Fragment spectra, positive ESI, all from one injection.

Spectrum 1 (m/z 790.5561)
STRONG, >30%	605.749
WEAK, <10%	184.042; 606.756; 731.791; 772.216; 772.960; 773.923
Ion formula C42H81NO10P+; adduct and structure open. This scan alone may not settle the call. Much of the strong signal is not assigned to this ion. Observed at 81.3 min.

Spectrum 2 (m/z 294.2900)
STRONG, >30%	140.143 [C9H18N+]; 182.190 [C12H24N+]; 195.185 [C12H23N2+ (loss of C6H13N)]
MEDIUM, 10-30%	180.174 [C12H22N+]; 237.232 [C15H29N2+ (loss of C3H7N)]; 294.291 [C18H36N3+ (precursor)]
WEAK, <10%	98.096 [C6H12N+]; 100.112 [C6H14N+]; 124.112; 138.127 [C9H16N+]; 153.138; 165.146; 197.201; 277.265
C18H36N3+; most likely C18H35N3 as [M+H]+. No structure assigned. Observed at 80.2 min.

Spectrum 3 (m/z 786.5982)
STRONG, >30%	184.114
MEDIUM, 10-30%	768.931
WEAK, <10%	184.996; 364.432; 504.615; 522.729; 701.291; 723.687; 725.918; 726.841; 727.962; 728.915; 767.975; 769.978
Best ion formula, uncertain: C44H85NO8P+. Much of the strong signal is not assigned to this ion. Observed at 80.6 min.

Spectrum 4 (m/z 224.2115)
STRONG, >30%	164.143 [C11H18N+ (loss of C2H8N2)]; 167.154 [C10H19N2+ (loss of C3H7N)]; 182.153
MEDIUM, 10-30%	98.096 [C6H12N+]; 100.112 [C6H14N+]; 124.112 [C8H14N+]; 125.107 [C7H13N2+ (loss of C6H13N)]; 138.128 [C9H16N+ (loss of C4H10N2)]; 152.143 [C10H18N+ (loss of C3H8N2)]; 153.138 [C9H17N2+ (loss of C4H9N)]; 164.107; 181.169 [C11H21N2+ (loss of C2H5N)]; 207.185 [C13H23N2+ (loss of NH3)]
WEAK, <10%	110.096 [C7H12N+]
C13H26N3+; most likely C13H25N3 as [M+H]+. No structure assigned. Observed at 80.6 min.
Chance of each structure for C13H25N3 [M+H]+: CC(C)C1N2CC3(C)CN1CC(C)(C2)C3N (0.11) | none of these (0.89)

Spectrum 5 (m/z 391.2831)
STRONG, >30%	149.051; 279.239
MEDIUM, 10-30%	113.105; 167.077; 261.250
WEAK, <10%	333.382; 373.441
Best ion formula, uncertain: C24H39O4+. This scan alone may not settle the call. Much of the strong signal is not assigned to this ion. Observed at 81.5 min.

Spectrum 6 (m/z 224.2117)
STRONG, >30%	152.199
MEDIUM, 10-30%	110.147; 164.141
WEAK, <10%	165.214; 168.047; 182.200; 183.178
Ion formula C13H26N3+; adduct and structure open. This scan alone may not settle the call. Much of the strong signal is not assigned to this ion. Observed at 81.6 min.

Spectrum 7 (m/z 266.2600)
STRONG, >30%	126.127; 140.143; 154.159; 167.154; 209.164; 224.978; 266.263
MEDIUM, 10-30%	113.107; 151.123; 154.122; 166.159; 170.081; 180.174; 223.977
Fragments with one fitting formula: 167.154 C10H19N2+, 166.159 C11H20N+, 154.159 C10H20N+, 151.123 C9H15N2+, 140.143 C9H18N+, 126.127 C8H16N+, 113.107 C6H13N2+. Observed at 80.5 min.

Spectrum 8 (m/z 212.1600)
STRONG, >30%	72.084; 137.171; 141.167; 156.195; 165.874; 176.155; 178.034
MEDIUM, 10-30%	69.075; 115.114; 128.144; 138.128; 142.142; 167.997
Unassigned. Observed at 81.3 min.

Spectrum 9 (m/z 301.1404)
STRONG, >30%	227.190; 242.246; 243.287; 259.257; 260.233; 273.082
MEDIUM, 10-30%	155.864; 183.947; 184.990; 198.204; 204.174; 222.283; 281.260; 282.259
Best ion formula, uncertain: C16H22NaO4+. Another ion of the same compound would help confirm this. Observed at 81.7 min.

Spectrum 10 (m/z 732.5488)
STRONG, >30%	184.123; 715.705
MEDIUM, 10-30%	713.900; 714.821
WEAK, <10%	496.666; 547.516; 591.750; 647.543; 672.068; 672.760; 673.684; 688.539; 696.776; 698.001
Best ion formula, uncertain: C40H79NO8P+. This scan alone may not settle the call. Observed at 80.3 min.
Chance of each structure for C40H78NO8P [M+H]+: CCCCCCCCC=CCCCCCCCCCCCCCCCC(=O)OCC(O)COP(=O)(O)OCCNC(=O)CCCCCCCC (0.10) | none of these (0.90)

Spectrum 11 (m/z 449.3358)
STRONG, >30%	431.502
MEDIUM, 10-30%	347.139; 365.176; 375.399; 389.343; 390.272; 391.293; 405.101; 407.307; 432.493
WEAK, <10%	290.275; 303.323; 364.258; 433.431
Best ion formula, uncertain: C26H45N2O4+. Observed at 80.8 min.

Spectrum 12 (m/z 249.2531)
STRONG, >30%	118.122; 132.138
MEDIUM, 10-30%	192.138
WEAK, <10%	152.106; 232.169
Fragments with one fitting formula: 132.138 C7H18NO+, 118.122 C6H16NO+. Observed at 80.4 min.

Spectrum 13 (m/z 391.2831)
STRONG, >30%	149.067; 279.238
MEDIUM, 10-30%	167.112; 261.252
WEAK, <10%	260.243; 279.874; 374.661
Best ion formula, uncertain: C24H39O4+. This scan alone may not settle the call. Much of the strong signal is not assigned to this ion. Observed at 80.4 min.

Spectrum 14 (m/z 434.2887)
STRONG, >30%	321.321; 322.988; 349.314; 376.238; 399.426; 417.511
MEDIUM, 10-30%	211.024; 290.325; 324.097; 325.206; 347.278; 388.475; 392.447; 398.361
Best ion formula, uncertain: C25H40NO5+. Much of the strong signal is not assigned to this ion. Observed at 81.0 min.

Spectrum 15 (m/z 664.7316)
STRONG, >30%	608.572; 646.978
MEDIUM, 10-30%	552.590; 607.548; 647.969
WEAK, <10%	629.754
Likely inorganic or metal-containing ion. This scan alone may not settle the call. Observed at 81.7 min.

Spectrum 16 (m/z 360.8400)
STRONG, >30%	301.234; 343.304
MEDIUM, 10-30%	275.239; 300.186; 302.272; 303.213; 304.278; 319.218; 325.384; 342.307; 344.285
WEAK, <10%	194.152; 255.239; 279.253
Likely inorganic or metal-containing ion. This scan alone may not settle the call. Observed at 81.2 min.

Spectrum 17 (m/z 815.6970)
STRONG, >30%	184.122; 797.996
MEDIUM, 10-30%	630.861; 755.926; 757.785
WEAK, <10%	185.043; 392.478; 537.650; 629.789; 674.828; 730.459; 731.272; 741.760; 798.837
Best ion formula, uncertain: C47H96N2O6P+. Observed at 80.4 min.

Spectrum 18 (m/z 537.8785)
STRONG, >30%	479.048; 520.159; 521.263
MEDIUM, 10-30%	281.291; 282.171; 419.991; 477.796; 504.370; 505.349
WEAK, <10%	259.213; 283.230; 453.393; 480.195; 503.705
Likely inorganic or metal-containing ion. This scan alone may not settle the call. Observed at 81.1 min.

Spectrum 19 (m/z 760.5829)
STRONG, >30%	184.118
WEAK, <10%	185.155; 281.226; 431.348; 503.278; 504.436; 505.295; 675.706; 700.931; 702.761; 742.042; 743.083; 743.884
Best ion formula, uncertain: C42H83NO8P+. This scan alone may not settle the call. Much of the strong signal is not assigned to this ion. Observed at 81.5 min.

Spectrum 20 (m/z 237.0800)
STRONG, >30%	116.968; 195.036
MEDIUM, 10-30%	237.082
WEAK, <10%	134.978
Reads as calcium adduct ion (CaC8H21O3S+). Observed at 81.0 min.

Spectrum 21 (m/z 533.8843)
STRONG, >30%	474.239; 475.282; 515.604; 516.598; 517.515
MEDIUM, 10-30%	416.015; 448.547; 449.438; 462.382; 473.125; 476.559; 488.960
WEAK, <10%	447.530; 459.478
Likely inorganic or metal-containing ion. This scan alone may not settle the call. Observed at 81.1 min.

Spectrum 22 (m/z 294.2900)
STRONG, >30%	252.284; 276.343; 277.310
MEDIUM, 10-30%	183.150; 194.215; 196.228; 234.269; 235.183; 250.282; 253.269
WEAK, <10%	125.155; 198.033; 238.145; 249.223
Ion formula C18H36N3+; adduct and structure open. This scan alone may not settle the call. Much of the strong signal is not assigned to this ion. Observed at 81.7 min.

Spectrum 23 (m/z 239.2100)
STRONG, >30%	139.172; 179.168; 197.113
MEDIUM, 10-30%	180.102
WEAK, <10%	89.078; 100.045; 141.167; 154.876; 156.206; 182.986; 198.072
Ion formula C14H27N2O+; adduct and structure open. This scan alone may not settle the call. Much of the strong signal is not assigned to this ion. Observed at 81.3 min.

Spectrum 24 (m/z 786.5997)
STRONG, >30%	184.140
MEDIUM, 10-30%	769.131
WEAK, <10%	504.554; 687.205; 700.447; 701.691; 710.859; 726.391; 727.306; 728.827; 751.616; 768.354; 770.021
Best ion formula, uncertain: C44H85NO8P+. Much of the strong signal is not assigned to this ion. Observed at 81.6 min.

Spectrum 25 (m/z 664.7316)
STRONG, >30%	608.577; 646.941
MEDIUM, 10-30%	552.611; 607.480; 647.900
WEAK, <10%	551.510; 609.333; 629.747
Likely inorganic or metal-containing ion. Observed at 80.7 min.

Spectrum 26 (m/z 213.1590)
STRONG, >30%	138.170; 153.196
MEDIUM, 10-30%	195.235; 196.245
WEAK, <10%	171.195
Best ion formula, uncertain: C11H21N2O2+. Much of the strong signal is not assigned to this ion. Observed at 81.0 min.

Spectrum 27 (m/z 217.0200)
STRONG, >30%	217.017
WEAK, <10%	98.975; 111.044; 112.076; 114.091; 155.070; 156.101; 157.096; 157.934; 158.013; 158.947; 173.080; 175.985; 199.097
Unknown. Observed at 81.0 min.

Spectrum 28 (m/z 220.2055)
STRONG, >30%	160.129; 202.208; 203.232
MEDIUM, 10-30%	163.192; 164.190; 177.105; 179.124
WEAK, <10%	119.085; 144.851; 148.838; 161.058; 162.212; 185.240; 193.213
Best ion formula, uncertain: C15H26N+. This scan alone may not settle the call. Much of the strong signal is not assigned to this ion. Observed at 80.3 min.

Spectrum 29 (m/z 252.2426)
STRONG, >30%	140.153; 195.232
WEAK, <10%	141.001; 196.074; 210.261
Ion formula C15H30N3+; adduct and structure open. This scan alone may not settle the call. Much of the strong signal is not assigned to this ion. Observed at 81.0 min.

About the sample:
Organism or sample type: Homo sapiens
Mass spectrometer: LTQ Orbitrap Velos
Preparation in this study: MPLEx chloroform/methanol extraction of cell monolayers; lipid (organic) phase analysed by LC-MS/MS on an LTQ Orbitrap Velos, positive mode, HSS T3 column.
Sample: time: 36 h; material: primary human airway epithelial cells; treatment: icMERS-CoV infection; method: lipidomics LC-MS/MS positive mode, HSS T3 column, LTQ Orbitrap Velos
Project: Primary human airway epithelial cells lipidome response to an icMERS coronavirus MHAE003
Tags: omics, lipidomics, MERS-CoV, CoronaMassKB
